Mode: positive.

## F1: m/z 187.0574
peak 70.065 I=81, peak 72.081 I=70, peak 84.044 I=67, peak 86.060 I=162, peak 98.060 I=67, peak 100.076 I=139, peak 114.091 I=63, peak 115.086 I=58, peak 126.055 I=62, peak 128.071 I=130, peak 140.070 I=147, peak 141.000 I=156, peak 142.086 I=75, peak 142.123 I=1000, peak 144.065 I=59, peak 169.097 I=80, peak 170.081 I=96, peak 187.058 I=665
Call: Tentative composition C6H12NaO5+. This ion alone may not settle the call. Some main peaks are unassigned, so the spectrum may be mixed. Observed at 0.4 min.

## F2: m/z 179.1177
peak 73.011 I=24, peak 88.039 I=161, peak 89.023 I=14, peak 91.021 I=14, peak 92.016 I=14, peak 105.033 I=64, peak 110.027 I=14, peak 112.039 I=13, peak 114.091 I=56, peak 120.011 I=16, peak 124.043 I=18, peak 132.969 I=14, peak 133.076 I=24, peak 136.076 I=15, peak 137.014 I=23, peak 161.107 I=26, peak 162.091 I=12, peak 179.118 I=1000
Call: Tentative composition C10H15N2O+. Observed at 0.4 min.

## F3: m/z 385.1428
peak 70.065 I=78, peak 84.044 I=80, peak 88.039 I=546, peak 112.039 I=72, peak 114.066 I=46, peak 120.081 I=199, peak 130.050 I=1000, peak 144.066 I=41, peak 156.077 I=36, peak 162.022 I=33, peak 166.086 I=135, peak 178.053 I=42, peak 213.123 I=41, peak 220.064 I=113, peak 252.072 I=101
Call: Tentative composition C17H25N2O6S+. Confidence 0.54. Observed at 0.5 min.
Possible structures for C17H24N2O6S [M+H]+ (probability): CC(=O)NC(CSCC(O)CO)C(=O)NC(Cc1ccccc1)C(=O)O (in silico): 0.10 | not listed: 0.90

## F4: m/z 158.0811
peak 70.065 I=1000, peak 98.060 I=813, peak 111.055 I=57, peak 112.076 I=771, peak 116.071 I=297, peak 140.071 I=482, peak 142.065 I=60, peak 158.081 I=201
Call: [M+H]+ of C7H11NO3, probably N-acetylproline, CC(=O)N1CCCC1C(=O)O. Likely class: Carboxylic acids and derivatives. Confidence 0.80. Observed at 0.5 min.
Possible structures for C7H11NO3 [M+H]+ (probability): N-acetylproline, CC(=O)N1CCCC1C(=O)O: 0.80 | not listed: 0.20

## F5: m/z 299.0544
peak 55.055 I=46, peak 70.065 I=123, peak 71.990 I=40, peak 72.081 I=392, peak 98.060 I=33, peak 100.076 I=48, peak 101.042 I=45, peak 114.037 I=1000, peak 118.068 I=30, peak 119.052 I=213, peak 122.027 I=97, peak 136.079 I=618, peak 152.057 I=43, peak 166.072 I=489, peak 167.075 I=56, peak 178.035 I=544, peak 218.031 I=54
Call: Tentatively Sulforaphane-cysteine, C[S+]([O-])CCCCNC(=S)SCC(N)C(=O)O (C9H18N2O3S3, [M+H]+). Likely class: Carboxylic acids and derivatives. Confidence 0.52. Observed at 0.5 min.
Possible structures for C9H18N2O3S3 [M+H]+ (probability): Sulforaphane-cysteine, C[S+]([O-])CCCCNC(=S)SCC(N)C(=O)O: 0.52 | not listed: 0.48

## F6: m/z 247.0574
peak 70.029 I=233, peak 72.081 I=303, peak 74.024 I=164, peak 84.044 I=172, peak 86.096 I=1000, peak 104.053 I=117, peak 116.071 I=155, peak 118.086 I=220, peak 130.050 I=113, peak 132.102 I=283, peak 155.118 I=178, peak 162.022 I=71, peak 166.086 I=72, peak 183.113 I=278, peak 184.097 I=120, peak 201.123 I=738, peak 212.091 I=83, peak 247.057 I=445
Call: Fragments with one fitting formula: 86.096 C5H12N+, 72.081 C4H10N+, 70.029 C3H4NO+. Commonly read as 86.096 (leucine or isoleucine immonium), though other structures fit. Observed at 0.5 min.

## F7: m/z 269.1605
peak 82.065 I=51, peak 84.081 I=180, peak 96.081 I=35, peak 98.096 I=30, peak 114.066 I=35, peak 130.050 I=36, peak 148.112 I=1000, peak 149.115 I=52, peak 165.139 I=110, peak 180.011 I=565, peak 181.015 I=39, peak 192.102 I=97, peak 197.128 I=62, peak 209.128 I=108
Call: Fragments with one fitting formula: 165.139 C10H17N2+, 148.112 C10H14N+, 84.081 C5H10N+. Commonly read as 84.081 (lysine or pipecolate immonium), though other structures fit. Observed at 0.5 min.

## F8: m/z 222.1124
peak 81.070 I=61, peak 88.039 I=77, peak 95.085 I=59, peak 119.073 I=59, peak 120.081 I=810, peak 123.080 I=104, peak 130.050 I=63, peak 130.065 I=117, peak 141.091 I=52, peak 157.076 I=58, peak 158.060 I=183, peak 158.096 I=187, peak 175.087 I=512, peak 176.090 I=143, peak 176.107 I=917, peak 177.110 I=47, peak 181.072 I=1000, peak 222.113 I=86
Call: Likely formula C12H15NO3 ([M+H]+, ion C12H16NO3+). Confidence 0.94. Observed at 0.6 min.

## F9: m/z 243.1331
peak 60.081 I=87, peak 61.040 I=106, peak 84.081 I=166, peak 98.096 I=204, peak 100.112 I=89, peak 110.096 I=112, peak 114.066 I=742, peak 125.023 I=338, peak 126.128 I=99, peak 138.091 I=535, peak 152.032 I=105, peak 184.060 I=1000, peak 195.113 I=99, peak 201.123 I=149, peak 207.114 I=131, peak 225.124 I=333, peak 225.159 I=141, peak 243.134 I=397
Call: Likely formula C11H18N2O4 ([M+H]+, ion C11H19N2O4+). Likely class: Carboxylic acids and derivatives. Confidence 0.76. Observed at 0.6 min.
Possible structures for C11H18N2O4 [M+H]+ (probability): Naepl, CC(=O)NC(CCCCNC=CC=O)C(=O)O: 0.43 | not listed: 0.57

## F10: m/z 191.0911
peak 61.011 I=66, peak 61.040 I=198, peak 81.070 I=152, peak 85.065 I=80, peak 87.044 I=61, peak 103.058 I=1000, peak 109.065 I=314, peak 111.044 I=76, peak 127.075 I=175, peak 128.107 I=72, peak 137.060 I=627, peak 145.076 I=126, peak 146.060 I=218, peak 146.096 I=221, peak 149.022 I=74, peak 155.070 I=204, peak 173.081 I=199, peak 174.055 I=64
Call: Precursor loses H2O to 173.081, 2 H2O to 155.070, 3 H2O to 137.060, CH2O2 + H2O to 127.075. Fragments with one fitting formula: 145.076 C9H9N2+, 127.075 C7H11O2+, 81.070 C6H9+. Observed at 0.6 min.

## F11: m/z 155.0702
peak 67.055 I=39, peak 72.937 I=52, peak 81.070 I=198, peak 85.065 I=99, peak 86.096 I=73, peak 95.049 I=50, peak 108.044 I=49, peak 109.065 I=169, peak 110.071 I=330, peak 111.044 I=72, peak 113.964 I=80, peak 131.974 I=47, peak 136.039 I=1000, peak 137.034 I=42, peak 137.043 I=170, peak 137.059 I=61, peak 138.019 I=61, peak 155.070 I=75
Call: Tentative composition C8H11O3+. Possibly formed in the source. Some main peaks are unassigned, so the spectrum may be mixed. Observed at 0.7 min.

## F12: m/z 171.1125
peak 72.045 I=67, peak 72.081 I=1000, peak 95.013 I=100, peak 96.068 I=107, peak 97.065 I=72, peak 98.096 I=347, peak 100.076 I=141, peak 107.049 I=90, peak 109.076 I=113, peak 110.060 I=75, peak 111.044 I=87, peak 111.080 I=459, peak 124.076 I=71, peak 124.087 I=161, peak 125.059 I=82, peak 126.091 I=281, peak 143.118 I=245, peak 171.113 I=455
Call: Likely formula C8H14N2O2 ([M+H]+, ion C8H15N2O2+). Confidence 0.86. Observed at 0.7 min.
Possible structures for C8H14N2O2 [M+H]+ (probability): 2-methyl-5-propan-2-yl-2,5-dihydropyrazine-3,6-diol, CC1N=C(O)C(C(C)C)N=C1O: 0.38 | not listed: 0.62

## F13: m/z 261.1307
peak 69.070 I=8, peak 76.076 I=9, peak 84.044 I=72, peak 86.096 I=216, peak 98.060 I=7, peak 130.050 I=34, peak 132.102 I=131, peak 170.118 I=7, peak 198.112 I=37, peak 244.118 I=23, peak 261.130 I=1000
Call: Fragments with one fitting formula: 132.102 C6H14NO2+, 86.096 C5H12N+, 84.044 C4H6NO+. Commonly read as 86.096 (leucine or isoleucine immonium), 84.044 (glutamate or glutamine fragment), though other structures fit. Observed at 0.7 min.

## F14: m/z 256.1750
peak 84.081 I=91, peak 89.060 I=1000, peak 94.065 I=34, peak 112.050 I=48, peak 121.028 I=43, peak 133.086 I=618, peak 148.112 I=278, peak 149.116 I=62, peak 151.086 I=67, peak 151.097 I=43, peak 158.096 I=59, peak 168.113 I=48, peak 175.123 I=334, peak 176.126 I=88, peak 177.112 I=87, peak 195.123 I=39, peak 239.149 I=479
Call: Tentatively pentaethylene glycol, OCCOCCOCCOCCOCCO (C10H22O6, [M+NH4]+). Likely class: Organooxygen compounds. Confidence 0.57. Observed at 0.7 min.
Possible structures for C10H22O6 [M+NH4]+ (probability): pentaethylene glycol, OCCOCCOCCOCCOCCO: 0.57 | not listed: 0.43

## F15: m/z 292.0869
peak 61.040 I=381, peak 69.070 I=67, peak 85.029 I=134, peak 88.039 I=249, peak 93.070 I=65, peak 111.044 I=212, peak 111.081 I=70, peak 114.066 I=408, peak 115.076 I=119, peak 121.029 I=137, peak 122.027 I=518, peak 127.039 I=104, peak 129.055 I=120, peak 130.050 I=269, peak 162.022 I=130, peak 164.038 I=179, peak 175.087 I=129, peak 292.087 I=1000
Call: Fragments with one fitting formula: 114.066 C4H8N3O+, 88.039 C3H6NO2+, 85.029 C4H5O2+. Observed at 0.7 min.

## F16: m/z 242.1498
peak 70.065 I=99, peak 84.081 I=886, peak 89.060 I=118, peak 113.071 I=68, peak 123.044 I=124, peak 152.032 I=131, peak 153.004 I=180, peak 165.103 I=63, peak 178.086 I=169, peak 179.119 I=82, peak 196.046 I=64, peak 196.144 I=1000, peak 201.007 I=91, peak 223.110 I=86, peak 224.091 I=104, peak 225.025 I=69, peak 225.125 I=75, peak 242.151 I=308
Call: Likely formula C11H19N3O3 ([M+H]+, ion C11H20N3O3+). Likely class: Carboxylic acids and derivatives. Confidence 0.83. Observed at 0.7 min.
Possible structures for C11H19N3O3 [M+H]+ (probability): N6-[(2R)-3,4-Dihydro-2H-pyrrol-2-ylcarbonyl]-lysine, NC(CCCCNC(=O)C1CCC=N1)C(=O)O: 0.33 | 2-amino-6-[[(2S)-2-aminopent-4-ynoyl]amino]hexanoic acid, C#CCC(N)C(=O)NCCCCC(N)C(=O)O: 0.05 | not listed: 0.62

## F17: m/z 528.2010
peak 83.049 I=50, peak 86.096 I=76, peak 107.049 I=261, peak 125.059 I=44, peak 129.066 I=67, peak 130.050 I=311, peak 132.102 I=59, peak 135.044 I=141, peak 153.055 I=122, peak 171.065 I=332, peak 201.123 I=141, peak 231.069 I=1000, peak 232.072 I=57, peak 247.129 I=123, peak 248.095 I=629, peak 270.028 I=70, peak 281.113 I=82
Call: Candidate ion formulas, none certain: C23H34N3O9S+ 0.24. Fragments with one fitting formula: 171.065 C8H11O4+, 130.050 C5H8NO3+, 107.049 C7H7O+. Observed at 0.7 min.

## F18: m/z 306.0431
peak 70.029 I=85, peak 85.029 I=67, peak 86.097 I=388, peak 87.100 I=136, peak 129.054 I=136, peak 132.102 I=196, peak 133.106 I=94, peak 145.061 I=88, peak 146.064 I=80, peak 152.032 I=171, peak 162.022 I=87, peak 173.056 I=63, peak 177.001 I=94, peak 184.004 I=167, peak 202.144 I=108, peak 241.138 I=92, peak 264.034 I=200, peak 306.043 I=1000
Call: Tentative composition C9H17NNaO5S2+. This ion alone may not settle the call. Confidence 0.58. Observed at 0.8 min.

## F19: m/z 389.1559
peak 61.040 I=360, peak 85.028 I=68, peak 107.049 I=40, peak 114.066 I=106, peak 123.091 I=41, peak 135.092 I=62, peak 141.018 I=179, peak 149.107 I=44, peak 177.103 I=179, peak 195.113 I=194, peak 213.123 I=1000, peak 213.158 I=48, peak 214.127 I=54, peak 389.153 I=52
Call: Tentative composition C16H25N2O9+. Confidence 0.78. Observed at 0.8 min.

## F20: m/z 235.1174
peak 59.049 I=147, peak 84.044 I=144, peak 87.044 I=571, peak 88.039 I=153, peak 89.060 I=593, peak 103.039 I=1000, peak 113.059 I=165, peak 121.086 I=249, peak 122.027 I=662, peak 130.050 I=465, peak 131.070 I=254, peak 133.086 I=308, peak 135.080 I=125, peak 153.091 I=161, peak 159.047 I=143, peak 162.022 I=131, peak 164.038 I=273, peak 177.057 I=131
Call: Tentative composition C10H19O6+. Confidence 0.80. Observed at 0.8 min.

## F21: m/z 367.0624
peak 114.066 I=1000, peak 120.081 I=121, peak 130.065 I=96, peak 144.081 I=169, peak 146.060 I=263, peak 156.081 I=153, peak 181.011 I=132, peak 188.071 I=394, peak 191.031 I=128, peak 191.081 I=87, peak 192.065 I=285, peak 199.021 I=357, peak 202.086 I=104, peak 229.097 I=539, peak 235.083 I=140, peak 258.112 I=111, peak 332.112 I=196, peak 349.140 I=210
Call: Candidate ion formulas, none certain: C15H16ClN4O3S+ 0.17. Precursor loses C6H8O6 to 191.031. Fragments with one fitting formula: 156.081 C11H10N+, 144.081 C10H10N+, 114.066 C4H8N3O+. Observed at 0.8 min.

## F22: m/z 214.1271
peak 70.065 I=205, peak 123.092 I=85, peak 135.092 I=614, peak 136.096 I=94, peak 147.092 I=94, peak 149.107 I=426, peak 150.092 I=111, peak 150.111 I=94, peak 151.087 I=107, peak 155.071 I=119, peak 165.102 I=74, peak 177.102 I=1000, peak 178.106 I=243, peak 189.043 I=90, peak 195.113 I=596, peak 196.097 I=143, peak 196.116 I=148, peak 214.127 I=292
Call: Likely formula C10H16N2O3 ([M+H]+, ion C10H17N2O3+). Likely class: Diazines. What was isolated is the M+1 isotope of that ion. Confidence 0.91. Observed at 0.8 min.

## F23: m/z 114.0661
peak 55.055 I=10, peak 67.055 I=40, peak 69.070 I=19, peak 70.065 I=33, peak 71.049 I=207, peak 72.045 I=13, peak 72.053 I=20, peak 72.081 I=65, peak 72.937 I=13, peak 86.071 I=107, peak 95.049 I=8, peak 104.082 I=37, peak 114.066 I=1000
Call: Composition C4H8N3O+; not identified further. This scan alone may not settle the call. Observed at 0.8 min.

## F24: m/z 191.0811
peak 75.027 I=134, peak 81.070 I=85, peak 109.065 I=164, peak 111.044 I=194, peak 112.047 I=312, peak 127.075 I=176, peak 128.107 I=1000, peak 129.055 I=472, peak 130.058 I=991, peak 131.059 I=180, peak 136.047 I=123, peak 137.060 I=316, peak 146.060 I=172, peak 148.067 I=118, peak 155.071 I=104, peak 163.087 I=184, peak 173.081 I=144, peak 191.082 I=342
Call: Tentative composition C10H11N2O2+. This spectrum alone may not be enough to confirm it. Some main peaks are unassigned, so the spectrum may be mixed. Observed at 0.9 min.

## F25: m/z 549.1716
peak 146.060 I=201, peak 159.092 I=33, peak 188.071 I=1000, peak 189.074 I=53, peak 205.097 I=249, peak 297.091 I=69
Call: Candidate ion formulas, none certain: C25H29N2O12+ 0.48. Observed at 0.9 min.

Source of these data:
Species: Homo sapiens
MS platform: Q Exactive
Method: C18 RP-UHPLC, positive mode, Q Exactive
Material: urine
Data set: IIN - Seed Urine Data
Keywords: Urine, Diabetes, Human
